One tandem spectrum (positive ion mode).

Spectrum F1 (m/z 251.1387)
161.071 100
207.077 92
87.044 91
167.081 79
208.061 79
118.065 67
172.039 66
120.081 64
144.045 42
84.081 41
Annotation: Tentative composition C13H19N2O3+. Estimated probability 0.53. RT 0.4 min.
Peaks: 84.081 C5H10N+; 87.044 C4H7O2+; 118.065 C8H8N+; 120.081 C8H10N+; 161.071 C9H9N2O+ (loss of C4H10O2); 167.081 C8H11N2O2+ (loss of C5H8O); 207.077 C10H11N2O3+ (loss of C3H8)

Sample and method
Source: Mus musculus
MS platform: Q Exactive
Sample: social defeat: SHC; treatment: heat-killed Mycobacterium vaccae immunization (vs vehicle); material: feces; latitude and longitude as deposited: 40.10 N, 107.25 W; strain: C57BL/6N; time: day 48; setting: normal light:dark cycle; method: C18 reverse phase, positive mode, Q Exactive
Data set: ONR Primary - Stool
Accession: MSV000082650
